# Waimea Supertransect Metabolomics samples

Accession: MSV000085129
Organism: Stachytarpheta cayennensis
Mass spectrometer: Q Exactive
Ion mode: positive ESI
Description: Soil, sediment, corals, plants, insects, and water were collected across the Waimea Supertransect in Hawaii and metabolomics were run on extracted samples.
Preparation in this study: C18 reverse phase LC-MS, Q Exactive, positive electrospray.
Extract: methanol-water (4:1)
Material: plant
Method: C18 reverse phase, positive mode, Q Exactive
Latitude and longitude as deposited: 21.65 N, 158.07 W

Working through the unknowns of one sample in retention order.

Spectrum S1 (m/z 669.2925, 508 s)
strong (>30%): 587.2290 619.2568 [C36H35N4O6+ loss of CH6O2] 543.2403
medium (5-30%): 527.2098 [C32H31O7+] 499.2161 [C34H29NO3+•] 545.2189 [C32H33O8+] 637.2625 517.2217 559.2328 555.2035 503.2070 528.2136 587.1348
weak (<5%): 500.2199
ID: Best ion formula, uncertain: C37H41N4O8+.

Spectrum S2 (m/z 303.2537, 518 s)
strong (>30%): 285.2424 [C17H33O3+ loss of H2O] 95.0861 [C7H11+] 109.1017 [C8H13+] 85.1018 [C6H13+] 81.0706 [C6H9+]
medium (5-30%): 211.2057 [C14H27O+ loss of C3H8O3] 123.1172 [C9H15+] 97.1019 [C7H13+] 229.2160 83.0862 [C6H11+] 111.1175 [C8H15+] 137.1325 [C10H17+] 91.9476 75.0447 [C3H7O2+]
ID: Probably MG 14:0, C17H34O4, as [M+H]+.

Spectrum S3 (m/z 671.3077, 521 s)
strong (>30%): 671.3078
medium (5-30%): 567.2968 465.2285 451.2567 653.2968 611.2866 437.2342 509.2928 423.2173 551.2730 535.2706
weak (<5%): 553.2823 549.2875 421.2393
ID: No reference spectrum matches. Formula candidates: C36H47O12+, score 0.89. If right, neutral C36H46O12, [M+H]+. Assuming C36H47O12+: assigned ions: 653.2968 C36H45O11+, 611.2866 C34H43O10+, 567.2968 C33H43O8+, 553.2823 C32H41O8+, 549.2875 C33H41O7+, 535.2706 C32H39O7+, 509.2928 C31H41O6+, 465.2285 C28H33O6+, 451.2567 C21H39O10+, 437.2342 C27H33O5+, 423.2173 C26H31O5+, 421.2393 C27H33O4+.

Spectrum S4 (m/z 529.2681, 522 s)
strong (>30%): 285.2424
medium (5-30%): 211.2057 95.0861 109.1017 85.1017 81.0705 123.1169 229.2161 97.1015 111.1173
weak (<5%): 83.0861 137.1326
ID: Composition C23H45O11S+; not identified further.

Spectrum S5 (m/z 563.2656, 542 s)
strong (>30%): 535.2704 [C33H35N4O3+ loss of CO] 563.2649 [C34H35N4O4+ (precursor)] 503.2443 [C32H31N4O2+ loss of C2H4O2]
medium (5-30%): 421.2397 476.2212 [C30H28N4O2+•] 477.2648
weak (<5%): 420.2317 461.1983 [C29H25N4O2+] 406.2172
ID: Best ion formula, uncertain: C34H35N4O4+. Likely class: Tetrapyrroles and derivatives.
Candidates for C34H34N4O4 [M+H]+, with the chance of each: C=CC1=C(C)c2cc3[nH]c(cc4nc(cc5[nH]c(cc1n2)c(C)c5CCC(=O)O)C(CCOC=O)=C4C)c(C)c3C=C (10%); something else (90%)

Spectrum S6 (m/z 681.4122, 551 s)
strong (>30%): 681.4128 [C42H58NaO6+ (precursor)]
medium (5-30%): 603.3807 527.3134 [C33H44NaO4+]
weak (<5%): 663.4009 109.1016 [C8H13+] 449.2824 [C31H38NaO+] 467.2931 [C31H40NaO2+] 621.3898 509.3039 [C33H42NaO3+] 589.3555 [C37H49O6+ loss of C5H9Na] 119.0862 [C9H11+] 105.0705 [C8H9+] 93.0704 [C7H9+] 572.7267
ID: C42H58NaO6+; most likely C42H58O6 as [M+Na]+. No structure assigned. Likely class: Prenol lipids.
Candidates for C42H58O6 [M+Na]+, with the chance of each: Fucoxanthin, CC(=O)OC1CC(C)(C)C(=C=CC(C)=CC=CC(C)=CC=CC=C(C)C=CC=C(C)C(=O)CC23OC2(C)CC(O)CC3(C)C)C(C)(O)C1 (30%); something else (70%)

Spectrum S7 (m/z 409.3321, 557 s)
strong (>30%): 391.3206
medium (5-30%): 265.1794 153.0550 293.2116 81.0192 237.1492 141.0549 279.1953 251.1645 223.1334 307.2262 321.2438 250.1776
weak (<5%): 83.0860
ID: C25H45O4+; most likely C25H44O4 as [M+H]+. No structure assigned.

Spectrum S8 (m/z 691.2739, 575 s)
strong (>30%): 691.2742 [C36H44NaO12+ (precursor)]
medium (5-30%): 545.2542 573.2473 [C32H38NaO8+] 601.2428 [C33H38NaO9+ loss of C3H6O3]
weak (<5%): 600.2358 603.2609 673.2662 [C36H42NaO11+ loss of H2O] 571.2330 631.2504 604.2677 599.2272 [C33H36NaO9+ loss of C3H8O3] 514.1998 [C29H31NaO7+•] 572.2393 [C32H37NaO8+•] 615.2614 [C36H39O9+ loss of H5NaO3]
ID: Best ion formula, uncertain: C36H44NaO12+.

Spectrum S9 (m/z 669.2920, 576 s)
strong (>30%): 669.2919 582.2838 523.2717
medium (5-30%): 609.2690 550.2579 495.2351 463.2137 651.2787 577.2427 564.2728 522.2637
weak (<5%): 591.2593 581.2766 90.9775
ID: Best ion formula, uncertain: C37H41N4O8+. A better scan would help confirm this.

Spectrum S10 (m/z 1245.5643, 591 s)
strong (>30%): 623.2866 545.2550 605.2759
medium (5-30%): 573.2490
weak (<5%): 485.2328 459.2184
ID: Best ion formula, uncertain: C72H77N8O12+. Much of the strong signal is not assigned to this ion.

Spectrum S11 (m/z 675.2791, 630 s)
strong (>30%): 675.2792 [C37H40N4NaO7+ (precursor)] 587.2629
medium (5-30%): 601.2425 [C34H34N4NaO5+ loss of C3H6O2] 643.2527 [C36H36N4NaO6+ loss of CH4O] 584.2390 [C31H35N3NaO7+ loss of C6H5N] 588.2708 565.2810 573.2482 [C33H34N4NaO4+] 615.2582 [C35H36N4NaO5+ loss of C2H4O2] 647.2834 585.2472 529.2628 [C34H33N4O2+]
weak (<5%): 593.2753 [C33H38N4NaO5+ loss of C4H2O2] 572.2410
ID: C37H40N4NaO7+; most likely C37H40N4O7 as [M+Na]+. No structure assigned. Likely class: Tetrapyrroles and derivatives.
Candidates for C37H40N4O7 [M+Na]+, with the chance of each: C=Cc1c(C)c2cc3nc(c4c5nc(cc6[nH]c(cc1[nH]2)c(C)c6CC)C(C)=C5C(=O)OC4(OC)C(=O)OC)C(CCC(=O)OC)C3C (16%); C=Cc1c(C)c2cc3nc(c(C(=O)C(=O)OC)c4nc(cc5[nH]c(cc1[nH]2)c(C)c5CC)C(C)=C4C(=O)OC)C(CCC(=O)OC)C3C (in silico) (4%); something else (80%)

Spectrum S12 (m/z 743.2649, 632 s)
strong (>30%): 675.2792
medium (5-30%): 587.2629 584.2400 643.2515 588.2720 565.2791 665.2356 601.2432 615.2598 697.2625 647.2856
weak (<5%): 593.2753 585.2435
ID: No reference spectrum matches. Formula candidates: C36H43N2O15+, score 0.23.

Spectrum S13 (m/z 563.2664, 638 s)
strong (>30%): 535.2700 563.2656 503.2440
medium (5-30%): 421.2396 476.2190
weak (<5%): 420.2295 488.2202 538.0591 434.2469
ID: Best ion formula, uncertain: C34H35N4O4+.

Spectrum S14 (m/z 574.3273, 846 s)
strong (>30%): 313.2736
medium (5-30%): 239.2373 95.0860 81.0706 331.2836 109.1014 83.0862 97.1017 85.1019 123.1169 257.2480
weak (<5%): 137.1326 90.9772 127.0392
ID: Composition C25H52NO11S+; not identified further.
